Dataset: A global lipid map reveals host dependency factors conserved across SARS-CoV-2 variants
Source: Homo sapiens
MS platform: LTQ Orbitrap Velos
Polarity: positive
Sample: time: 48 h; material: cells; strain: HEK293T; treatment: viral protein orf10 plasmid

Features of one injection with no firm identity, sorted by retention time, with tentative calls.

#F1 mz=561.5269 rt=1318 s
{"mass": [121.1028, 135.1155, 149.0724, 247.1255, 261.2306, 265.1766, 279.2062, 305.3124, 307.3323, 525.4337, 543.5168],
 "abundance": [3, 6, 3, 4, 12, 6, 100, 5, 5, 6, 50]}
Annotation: Best ion formula, uncertain: C37H69O3+. This scan alone may not settle the call. Much of the strong signal is not assigned to this ion.

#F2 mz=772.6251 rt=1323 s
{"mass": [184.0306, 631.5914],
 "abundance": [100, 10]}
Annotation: Best ion formula, uncertain: C44H87NO7P+. This scan alone may not settle the call.

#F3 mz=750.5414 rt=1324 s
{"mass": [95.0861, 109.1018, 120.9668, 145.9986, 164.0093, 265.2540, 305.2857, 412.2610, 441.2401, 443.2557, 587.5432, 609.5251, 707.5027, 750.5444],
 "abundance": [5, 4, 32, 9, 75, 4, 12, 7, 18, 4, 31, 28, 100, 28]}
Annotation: Tentatively the lipid PE O-36:3 (C41H78NO7P, [M+Na]+). Another ion of the same compound would help confirm this. Estimated probability 0.52.
Peak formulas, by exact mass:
  95.0861: C7H11+
  109.1018: C8H13+
  145.9986: C2H6NNaO3P+
  164.0093: C2H8NNaO4P+
  305.2857: C21H37O+
  412.2610: C20H40NNaO4P+
  441.2401: C21H39NaO6P+
  443.2557: C21H41NaO6P+
  587.5432: C39H71O3+
  707.5027: C39H73NaO7P+ (loss of C2H5N)
  750.5444: C41H78NNaO7P+ precursor

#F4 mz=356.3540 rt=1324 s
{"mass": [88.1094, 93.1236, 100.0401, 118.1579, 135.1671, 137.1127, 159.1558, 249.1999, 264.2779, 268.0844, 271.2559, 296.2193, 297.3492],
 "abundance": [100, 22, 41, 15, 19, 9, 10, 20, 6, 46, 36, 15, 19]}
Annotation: Composition C22H46NO2+; not identified further. Much of the strong signal is not assigned to this ion.

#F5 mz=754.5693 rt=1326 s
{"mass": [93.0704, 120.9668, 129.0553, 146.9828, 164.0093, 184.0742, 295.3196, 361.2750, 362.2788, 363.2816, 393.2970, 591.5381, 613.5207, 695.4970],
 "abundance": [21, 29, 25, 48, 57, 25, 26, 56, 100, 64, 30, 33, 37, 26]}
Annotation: Precursor loses C3H9N to 695.4970. Low-mass fragments fit 129.0553 C6H9O3+, 93.0704 C7H9+. Formula: undetermined. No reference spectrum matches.

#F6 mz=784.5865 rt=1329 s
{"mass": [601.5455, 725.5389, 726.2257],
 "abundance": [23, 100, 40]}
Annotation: Tentatively the lipid PC 34:0 (C42H84NO8P, [M+Na]+). This scan alone may not settle the call. Estimated probability 0.62.

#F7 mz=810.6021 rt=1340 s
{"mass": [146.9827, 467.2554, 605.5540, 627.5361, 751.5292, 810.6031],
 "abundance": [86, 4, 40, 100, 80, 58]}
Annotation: Best ion formula, uncertain: C44H86NNaO8P+. This scan alone may not settle the call. Estimated probability 0.86.
Peak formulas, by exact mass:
  146.9827: C2H5NaO4P+
  467.2554: C23H41NaO6P+
  605.5540: C39H73O4+
  627.5361: C39H72NaO4+
  751.5292: C41H77NaO8P+ (loss of C3H9N)
  810.6031: C44H86NNaO8P+ precursor

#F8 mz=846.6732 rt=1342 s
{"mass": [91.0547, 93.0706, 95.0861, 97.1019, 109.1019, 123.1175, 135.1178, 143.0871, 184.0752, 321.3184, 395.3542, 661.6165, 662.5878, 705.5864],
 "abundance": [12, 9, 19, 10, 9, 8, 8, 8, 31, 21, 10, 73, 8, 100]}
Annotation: Low-mass fragments fit 135.1178 C10H15+, 123.1175 C9H15+, 109.1019 C8H13+, 97.1019 C7H13+, 95.0861 C7H11+, 93.0706 C7H9+, 91.0547 C7H7+. Formula: undetermined. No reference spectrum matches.

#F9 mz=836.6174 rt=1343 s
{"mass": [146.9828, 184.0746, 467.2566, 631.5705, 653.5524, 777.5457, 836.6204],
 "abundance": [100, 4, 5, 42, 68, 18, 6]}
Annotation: C46H88NNaO8P+; most likely C46H88NO8P as [M+Na]+. No structure assigned. Class: Glycerophospholipids. This scan alone may not settle the call. Estimated probability 0.82.
Peak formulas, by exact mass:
  146.9828: C2H5NaO4P+
  467.2566: C23H41NaO6P+
  631.5705: C41H75O4+
  777.5457: C43H79NaO8P+ (loss of C3H9N)
  836.6204: C46H88NNaO8P+ precursor

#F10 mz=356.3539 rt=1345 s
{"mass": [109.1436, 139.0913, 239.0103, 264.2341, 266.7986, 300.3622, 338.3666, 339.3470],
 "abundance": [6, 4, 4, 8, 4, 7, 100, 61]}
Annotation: Best ion formula, uncertain: C22H46NO2+.

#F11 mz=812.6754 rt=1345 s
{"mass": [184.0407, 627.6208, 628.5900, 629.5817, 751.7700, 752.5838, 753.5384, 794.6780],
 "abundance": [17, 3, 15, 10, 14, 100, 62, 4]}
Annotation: Best ion formula, uncertain: C47H92N2O6P+. What was isolated is the M+1 isotope of that ion.

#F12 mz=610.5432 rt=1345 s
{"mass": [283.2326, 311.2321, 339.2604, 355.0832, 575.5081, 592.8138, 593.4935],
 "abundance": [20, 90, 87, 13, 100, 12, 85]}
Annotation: Best ion formula, uncertain: C37H72NO5+.

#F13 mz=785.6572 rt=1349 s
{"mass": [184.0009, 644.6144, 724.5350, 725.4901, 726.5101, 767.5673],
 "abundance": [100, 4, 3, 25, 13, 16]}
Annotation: Likely the lipid SM 40:2;O2 (C45H89N2O6P, [M+H]+). This scan alone may not settle the call. Estimated probability 0.77.
Peak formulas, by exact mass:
  184.0009: C3H7NO6P+
  644.6144: C39H83NO3P+

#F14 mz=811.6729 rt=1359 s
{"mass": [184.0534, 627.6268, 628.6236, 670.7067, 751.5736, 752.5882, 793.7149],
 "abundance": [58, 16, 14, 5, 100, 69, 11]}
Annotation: Best ion formula, uncertain: C47H92N2O6P+.

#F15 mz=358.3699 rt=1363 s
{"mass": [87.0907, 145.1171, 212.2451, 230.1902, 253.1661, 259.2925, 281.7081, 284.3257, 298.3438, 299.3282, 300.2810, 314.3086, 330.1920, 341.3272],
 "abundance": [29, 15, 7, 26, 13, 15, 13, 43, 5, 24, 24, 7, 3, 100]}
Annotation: Best ion formula, uncertain: C22H48NO2+. Much of the strong signal is not assigned to this ion.

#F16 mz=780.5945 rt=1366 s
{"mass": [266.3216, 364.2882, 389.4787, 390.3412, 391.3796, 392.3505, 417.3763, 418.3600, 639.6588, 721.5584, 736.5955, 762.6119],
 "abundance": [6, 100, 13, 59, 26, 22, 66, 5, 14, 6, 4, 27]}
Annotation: Best ion formula, uncertain: C45H83NO7P+. This scan alone may not settle the call.

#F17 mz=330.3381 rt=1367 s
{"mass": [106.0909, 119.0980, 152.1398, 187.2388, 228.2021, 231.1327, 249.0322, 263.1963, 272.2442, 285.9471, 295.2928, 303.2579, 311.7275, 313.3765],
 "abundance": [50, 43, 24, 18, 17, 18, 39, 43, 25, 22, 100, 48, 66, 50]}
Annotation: Composition C20H44NO2+; not identified further. This scan alone may not settle the call. Much of the strong signal is not assigned to this ion.

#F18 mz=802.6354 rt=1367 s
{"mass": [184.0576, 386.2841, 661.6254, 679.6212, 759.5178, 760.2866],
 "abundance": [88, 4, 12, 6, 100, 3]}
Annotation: Best ion formula, uncertain: C45H89NO8P+. Much of the strong signal is not assigned to this ion.

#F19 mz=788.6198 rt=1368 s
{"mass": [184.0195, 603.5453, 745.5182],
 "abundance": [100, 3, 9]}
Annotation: Best ion formula, uncertain: C44H87NO8P+. This scan alone may not settle the call.

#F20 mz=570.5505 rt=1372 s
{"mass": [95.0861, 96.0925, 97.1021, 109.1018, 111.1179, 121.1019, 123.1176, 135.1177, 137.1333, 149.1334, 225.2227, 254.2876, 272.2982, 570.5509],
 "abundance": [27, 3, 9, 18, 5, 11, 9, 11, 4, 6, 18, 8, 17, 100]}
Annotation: Best ion formula, uncertain: C35H72NO4+. This scan alone may not settle the call. Estimated probability 0.66.
Peak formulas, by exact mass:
  95.0861: C7H11+
  97.1021: C7H13+
  109.1018: C8H13+
  111.1179: C8H15+
  121.1019: C9H13+
  123.1176: C9H15+
  135.1177: C10H15+
  137.1333: C10H17+
  149.1334: C11H17+
  225.2227: C15H29O+
  570.5509: C35H72NO4+ precursor

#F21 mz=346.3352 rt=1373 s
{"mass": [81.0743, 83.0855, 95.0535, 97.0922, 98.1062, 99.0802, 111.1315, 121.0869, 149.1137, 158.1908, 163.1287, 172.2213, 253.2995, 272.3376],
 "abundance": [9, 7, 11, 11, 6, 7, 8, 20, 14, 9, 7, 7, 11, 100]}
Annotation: Low-mass fragments fit 121.0869 C5H13O3+. Formula: undetermined. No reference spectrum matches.

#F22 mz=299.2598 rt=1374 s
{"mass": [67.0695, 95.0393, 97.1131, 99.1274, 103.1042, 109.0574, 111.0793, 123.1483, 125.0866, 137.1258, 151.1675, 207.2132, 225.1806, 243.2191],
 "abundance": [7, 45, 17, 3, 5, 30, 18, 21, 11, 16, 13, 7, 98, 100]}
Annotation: Best ion formula, uncertain: C18H35O3+. This scan alone may not settle the call. Much of the strong signal is not assigned to this ion.

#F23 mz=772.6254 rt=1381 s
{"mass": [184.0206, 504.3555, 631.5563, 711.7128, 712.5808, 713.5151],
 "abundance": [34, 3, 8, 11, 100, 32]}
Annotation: Best ion formula, uncertain: C44H87NO7P+. Class: Glycerophospholipids. Estimated probability 0.79.

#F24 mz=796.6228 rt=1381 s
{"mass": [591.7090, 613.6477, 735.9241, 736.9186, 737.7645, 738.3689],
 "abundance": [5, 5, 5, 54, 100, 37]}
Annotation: Best ion formula, uncertain: C44H88NNaO7P+. This scan alone may not settle the call. Much of the strong signal is not assigned to this ion.

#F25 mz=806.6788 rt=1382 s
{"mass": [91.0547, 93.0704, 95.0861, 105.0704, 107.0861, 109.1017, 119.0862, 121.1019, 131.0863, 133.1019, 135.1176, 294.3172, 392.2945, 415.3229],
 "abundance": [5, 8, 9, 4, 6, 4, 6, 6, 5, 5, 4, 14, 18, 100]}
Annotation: Low-mass fragments fit 121.1019 C9H13+, 119.0862 C9H11+, 107.0861 C8H11+, 95.0861 C7H11+, 93.0704 C7H9+, 91.0547 C7H7+. Formula: undetermined. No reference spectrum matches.

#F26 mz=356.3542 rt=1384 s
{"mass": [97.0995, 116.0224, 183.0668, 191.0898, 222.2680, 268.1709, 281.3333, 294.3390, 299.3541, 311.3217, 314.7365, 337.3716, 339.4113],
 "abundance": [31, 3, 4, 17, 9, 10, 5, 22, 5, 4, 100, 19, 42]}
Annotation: Composition C22H46NO2+; not identified further. Much of the strong signal is not assigned to this ion.

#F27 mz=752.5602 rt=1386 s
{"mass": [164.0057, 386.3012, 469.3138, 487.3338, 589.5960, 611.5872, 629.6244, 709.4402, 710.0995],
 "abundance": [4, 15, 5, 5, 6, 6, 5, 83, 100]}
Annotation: Best ion formula, uncertain: C41H80NNaO7P+. This scan alone may not settle the call. Much of the strong signal is not assigned to this ion.

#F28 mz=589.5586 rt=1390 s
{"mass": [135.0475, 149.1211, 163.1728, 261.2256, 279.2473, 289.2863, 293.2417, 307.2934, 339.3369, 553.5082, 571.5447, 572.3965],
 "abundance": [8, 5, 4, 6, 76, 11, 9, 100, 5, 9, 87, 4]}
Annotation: Best ion formula, uncertain: C39H73O3+. This scan alone may not settle the call. Much of the strong signal is not assigned to this ion.

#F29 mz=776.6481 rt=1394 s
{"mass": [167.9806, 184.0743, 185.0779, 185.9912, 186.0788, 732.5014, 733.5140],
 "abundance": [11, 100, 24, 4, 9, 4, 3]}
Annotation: Likely the lipid PC O-36:1 (C44H88NO7P, [M+H]+). What was isolated is the M+2 isotope of that ion. Estimated probability 0.73.
